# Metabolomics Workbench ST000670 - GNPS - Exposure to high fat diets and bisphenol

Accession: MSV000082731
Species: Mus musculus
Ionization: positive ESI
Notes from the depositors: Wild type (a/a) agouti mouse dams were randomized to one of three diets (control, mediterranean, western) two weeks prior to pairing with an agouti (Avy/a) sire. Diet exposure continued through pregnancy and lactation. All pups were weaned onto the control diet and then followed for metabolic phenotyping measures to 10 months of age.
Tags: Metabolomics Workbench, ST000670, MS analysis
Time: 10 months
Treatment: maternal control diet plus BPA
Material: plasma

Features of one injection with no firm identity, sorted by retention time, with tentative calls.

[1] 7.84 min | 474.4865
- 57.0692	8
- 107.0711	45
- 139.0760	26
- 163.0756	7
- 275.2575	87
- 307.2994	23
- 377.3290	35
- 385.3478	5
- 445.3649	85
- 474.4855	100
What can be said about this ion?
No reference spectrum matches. No formula scored well. Small ions: 139.0760 C8H11O2+, 107.0711 C4H11O3+, 57.0692 C4H9+.

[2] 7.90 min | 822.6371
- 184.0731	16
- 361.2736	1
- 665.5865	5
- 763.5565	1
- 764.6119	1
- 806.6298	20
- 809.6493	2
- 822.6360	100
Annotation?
Tentative composition C48H89NO7P+.

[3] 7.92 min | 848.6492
- 184.0730	16 [C5H15NO4P+]
- 789.5655	1
- 790.6285	19
- 822.6349	14 [C48H89NO7P+ loss of C2H2]
- 848.6514	100 [C50H91NO7P+ precursor]
Which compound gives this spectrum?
Tentative composition C50H91NO7P+. A better scan would help confirm this. (p = 0.66)

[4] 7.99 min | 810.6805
- 184.0730	29 [C9H12O4+•]
- 264.2686	25 [C18H34N+]
- 612.6067	12 [C42H78NO+]
- 627.5296	3
- 630.6174	47 [C42H80NO2+]
- 648.6293	6 [C42H82NO3+]
- 669.6088	5
- 751.5235	5
- 790.6299	38
- 792.6707	100 [C48H90NO7+ loss of H2O]
Best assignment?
A weak lead: HexCer 42:2;O2, C48H91NO8, [M+H]+. (p = 0.54)

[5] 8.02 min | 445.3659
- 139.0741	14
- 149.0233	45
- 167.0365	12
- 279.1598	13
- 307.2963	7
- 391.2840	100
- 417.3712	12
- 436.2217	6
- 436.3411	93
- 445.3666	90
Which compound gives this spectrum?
Tentative composition C29H49O3+. A better scan would help confirm this. Some main peaks are unassigned, so the spectrum may be mixed.

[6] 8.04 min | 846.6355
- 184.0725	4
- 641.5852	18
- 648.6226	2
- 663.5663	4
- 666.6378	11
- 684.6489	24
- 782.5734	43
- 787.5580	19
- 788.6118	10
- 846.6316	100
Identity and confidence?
Tentative composition C48H90NNaO7P+.

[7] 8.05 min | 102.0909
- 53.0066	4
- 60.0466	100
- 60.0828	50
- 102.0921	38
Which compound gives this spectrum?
Tentative composition C5H12NO+.

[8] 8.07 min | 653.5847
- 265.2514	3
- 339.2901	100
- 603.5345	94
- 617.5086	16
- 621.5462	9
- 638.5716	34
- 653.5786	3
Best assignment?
Ion C39H77N2O5+, likely [M+NH4]+ of C39H73NO5; structure open.

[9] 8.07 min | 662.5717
- 339.2893	99 [C21H39O3+]
- 363.2931	7
- 603.5324	100 [C39H71O4+ loss of C2H5NO]
- 617.5178	17
- 621.5475	14 [C39H73O5+ loss of C2H3N]
- 627.5391	14
- 638.5714	36
- 645.5419	7 [C41H73O5+ loss of NH3]
- 653.5890	9
- 662.5673	25 [C41H76NO5+ precursor]
What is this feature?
Tentative composition C41H76NO5+.

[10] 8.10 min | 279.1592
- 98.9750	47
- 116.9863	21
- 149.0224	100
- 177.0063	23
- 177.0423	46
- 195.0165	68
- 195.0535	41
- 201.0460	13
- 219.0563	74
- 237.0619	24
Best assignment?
Ion C16H23O4+, likely [M+H]+ of C16H22O4; structure open. Some main peaks are unassigned, so the spectrum may be mixed.

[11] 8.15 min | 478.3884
- 88.1127	100 [C5H14N+]
- 449.3435	18
- 478.3916	24 [C29H52NO4+ precursor]
What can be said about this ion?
Tentative composition C29H52NO4+. (p = 0.59)

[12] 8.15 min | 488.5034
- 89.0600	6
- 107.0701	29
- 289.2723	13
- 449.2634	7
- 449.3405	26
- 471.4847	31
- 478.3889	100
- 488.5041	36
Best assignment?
Composition C30H66NO3+; not identified further. A better scan would help confirm this. Some main peaks are unassigned, so the spectrum may be mixed.

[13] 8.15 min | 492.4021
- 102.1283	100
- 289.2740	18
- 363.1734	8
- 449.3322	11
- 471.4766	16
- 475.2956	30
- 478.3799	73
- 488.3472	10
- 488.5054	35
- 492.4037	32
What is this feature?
Tentative composition C30H54NO4+. A better scan would help confirm this.

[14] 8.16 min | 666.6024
- 550.6263	100 [C38H80N+]
- 603.5359	60 [C39H71O4+ loss of C2H9NO]
- 603.5853	4
- 666.5995	39 [C41H80NO5+ precursor]
Which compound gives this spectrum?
Tentative composition C41H80NO5+. (p = 0.71)

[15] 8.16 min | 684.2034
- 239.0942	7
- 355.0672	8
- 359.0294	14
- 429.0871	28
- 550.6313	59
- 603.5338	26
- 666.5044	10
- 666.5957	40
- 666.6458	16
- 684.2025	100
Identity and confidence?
Reads as siloxane background ion. A better scan would help confirm this. (p = 0.93)

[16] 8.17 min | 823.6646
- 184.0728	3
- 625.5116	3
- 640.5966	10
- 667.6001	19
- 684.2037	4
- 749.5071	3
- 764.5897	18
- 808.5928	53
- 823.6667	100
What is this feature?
Composition C46H93N2NaO6P+; not identified further. A better scan would help confirm this.

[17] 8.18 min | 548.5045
- 107.0493	14 [C7H7O+]
- 149.0595	47 [C9H9O2+]
- 163.1108	6 [C11H15O+]
- 167.0701	25 [C9H11O3+]
- 205.1218	4
- 219.1741	3
- 419.3524	90 [C27H47O3+]
- 475.4146	100 [C31H55O3+ loss of C4H11N]
- 531.4768	12 [C35H63O3+ loss of NH3]
- 548.5033	66 [C35H66NO3+ precursor]
Annotation?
[M+NH4]+ of C35H62O3; probably Irganox 1076, CCCCCCCCCCCCCCCCCCOC(=O)CCc1cc(C(C)(C)C)c(O)c(C(C)(C)C)c1 or a near isomer. Class: Fatty Acyls. (p = 0.77).
Structure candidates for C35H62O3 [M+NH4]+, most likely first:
Irganox 1076, CCCCCCCCCCCCCCCCCCOC(=O)CCc1cc(C(C)(C)C)c(O)c(C(C)(C)C)c1 (0.77)
octadecyl 3-(2,3-ditert-butyl-4-hydroxyphenyl)propanoate, CCCCCCCCCCCCCCCCCCOC(=O)CCc1ccc(O)c(C(C)(C)C)c1C(C)(C)C (0.03)
other (0.20)

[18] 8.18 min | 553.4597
- 149.0593	11 [C9H9O2+]
- 163.1110	5 [C11H15O+]
- 167.0701	3 [C9H11O3+]
- 205.1221	2 [C13H17O2+]
- 219.1739	3 [C15H23O+]
- 419.3510	30
- 475.4134	23
- 531.4748	4
- 548.5023	13
- 553.4589	100 [C35H62NaO3+ precursor]
What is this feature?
[M+Na]+ of C35H62O3; probably Irganox 1076, CCCCCCCCCCCCCCCCCCOC(=O)CCc1cc(C(C)(C)C)c(O)c(C(C)(C)C)c1 or a near isomer. Class: Fatty Acyls. Another ion of the same compound would help confirm this. (p = 0.72)

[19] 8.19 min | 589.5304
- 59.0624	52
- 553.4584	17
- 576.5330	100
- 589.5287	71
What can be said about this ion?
Composition C37H69N2O3+; not identified further. Another ion of the same compound would help confirm this. Some main peaks are unassigned, so the spectrum may be mixed.

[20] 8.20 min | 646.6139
- 262.2525	25 [C18H32N+]
- 264.2682	24 [C18H34N+]
- 280.2627	4
- 282.2792	4
- 576.5345	25 [C37H70NO3+ loss of C5H10]
- 589.4529	6
- 589.5284	50
- 610.5907	10 [C42H76NO+ loss of 2 H2O]
- 628.6014	100 [C42H78NO2+ loss of H2O]
- 646.6108	26 [C42H80NO3+ precursor]
What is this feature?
A weak lead: Cer 42:3;O2, C42H79NO3, [M+H]+. (p = 0.54)

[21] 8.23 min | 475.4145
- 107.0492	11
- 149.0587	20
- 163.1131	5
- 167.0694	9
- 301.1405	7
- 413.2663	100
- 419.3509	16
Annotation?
Tentative composition C31H55O3+. Some main peaks are unassigned, so the spectrum may be mixed.

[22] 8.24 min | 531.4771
- 107.0484	10 [C7H7O+]
- 149.0584	52
- 163.1106	12
- 167.0692	25 [C9H11O3+]
- 363.1728	4
- 413.2651	82
- 419.3513	100 [C27H47O3+]
- 475.2967	6
- 475.4123	66 [C31H55O3+ loss of C4H8]
- 479.4181	5
Annotation?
Tentatively Irganox 1076, CCCCCCCCCCCCCCCCCCOC(=O)CCc1cc(C(C)(C)C)c(O)c(C(C)(C)C)c1 or a related isomer (C35H62O3, [M+H]+). A better scan would help confirm this. (p = 0.54).
Structure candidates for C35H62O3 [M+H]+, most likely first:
Irganox 1076, CCCCCCCCCCCCCCCCCCOC(=O)CCc1cc(C(C)(C)C)c(O)c(C(C)(C)C)c1 (0.54)
octadecyl 3-(2,6-ditert-butyl-4-hydroxyphenyl)propanoate, CCCCCCCCCCCCCCCCCCOC(=O)CCc1c(C(C)(C)C)cc(O)cc1C(C)(C)C (0.04)
CC(C)CCCCCCCCCCCCCCCOC(=O)CCc1cc(C(C)(C)C)c(O)c(C(C)(C)C)c1 (0.03)
other (0.39)

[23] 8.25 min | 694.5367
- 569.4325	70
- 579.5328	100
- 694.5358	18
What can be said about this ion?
Tentative composition C37H77NO8P+. A better scan would help confirm this.

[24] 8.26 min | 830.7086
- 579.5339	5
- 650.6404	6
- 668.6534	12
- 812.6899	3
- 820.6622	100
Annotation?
Tentative composition C48H96NO9+. Some main peaks are unassigned, so the spectrum may be mixed.

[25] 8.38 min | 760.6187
- 184.0727	45 [C5H15NO4P+]
- 550.6270	3
- 589.5259	3
- 619.6022	100 [C41H79O3+]
What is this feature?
Tentative composition C43H87NO7P+. Class: Glycerophospholipids. (p = 0.82)

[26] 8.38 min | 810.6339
- 184.0726	56 [C5H15NO4P+]
- 619.6011	35 [C41H79O3+]
- 627.5317	5 [C41H71O4+]
- 669.6178	75 [C45H81O3+]
- 751.5243	7
- 760.5857	100
What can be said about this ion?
Tentative composition C47H89NO7P+. Class: Glycerophospholipids. A better scan would help confirm this. (p = 0.80)

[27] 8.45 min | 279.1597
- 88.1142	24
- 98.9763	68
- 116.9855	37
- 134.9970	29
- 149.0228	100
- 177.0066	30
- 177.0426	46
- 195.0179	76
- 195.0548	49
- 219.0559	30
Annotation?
Ion C16H23O4+, likely [M+H]+ of C16H22O4; structure open. Some main peaks are unassigned, so the spectrum may be mixed.

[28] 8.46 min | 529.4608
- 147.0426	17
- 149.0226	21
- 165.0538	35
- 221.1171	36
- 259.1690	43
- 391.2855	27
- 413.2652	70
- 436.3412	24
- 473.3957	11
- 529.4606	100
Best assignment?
Composition C35H61O3+; not identified further. A better scan would help confirm this.

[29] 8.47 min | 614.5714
- 165.0541	16
- 221.1152	15
- 259.1697	22
- 313.2729	17 [C19H37O3+]
- 327.2911	15 [C20H39O3+]
- 341.3048	16 [C21H41O3+]
- 413.2664	20
- 529.4591	50
- 579.5343	100 [C37H71O4+ loss of H2O + NH3]
- 614.5698	13 [C37H76NO5+ precursor]
Identity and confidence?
Tentative composition C37H76NO5+.

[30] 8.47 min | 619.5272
- 259.1694	4
- 313.2727	9 [C19H37O3+]
- 327.2900	10 [C20H39O3+]
- 341.3053	9 [C21H41O3+]
- 413.2645	5
- 529.4614	16
- 579.5330	52
- 614.4133	4
- 614.5754	5
- 619.5268	100 [C37H72NaO5+ precursor]
Annotation?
Tentative composition C37H72NaO5+.

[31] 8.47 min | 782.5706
- 184.0724	17 [C5H15NO4P+]
- 341.3065	1
- 579.5359	9 [C37H71O4+]
- 599.5001	2
- 614.5715	1
- 619.5257	40 [C39H71O5+]
- 723.4958	2 [C41H72O8P+ loss of C3H9N]
- 782.5677	100 [C44H81NO8P+ precursor]
Which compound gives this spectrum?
Ion C44H81NO8P+, likely [M+H]+ of C44H80NO8P; structure open. Class: Glycerophospholipids. (p = 0.76)

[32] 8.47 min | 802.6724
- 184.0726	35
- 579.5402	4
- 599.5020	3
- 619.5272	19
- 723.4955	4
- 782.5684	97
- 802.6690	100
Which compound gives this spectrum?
Tentative composition C46H93NO7P+.

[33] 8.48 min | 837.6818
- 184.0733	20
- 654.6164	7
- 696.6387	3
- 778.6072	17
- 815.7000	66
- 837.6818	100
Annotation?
Tentative composition C47H95N2NaO6P+.

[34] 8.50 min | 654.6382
- 252.2682	4 [C17H34N+]
- 264.2685	42 [C18H34N+]
- 282.2793	9 [C18H36NO+]
- 300.2904	3 [C18H38NO2+]
- 612.6075	8
- 618.6198	4 [C41H80NO2+ loss of 2 H2O]
- 630.6190	73
- 636.6304	34 [C41H82NO3+ loss of H2O]
- 648.6301	11
- 654.6409	100 [C41H84NO4+ precursor]
What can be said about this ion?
Tentative composition C41H84NO4+. Class: Sphingolipids. (p = 0.77)
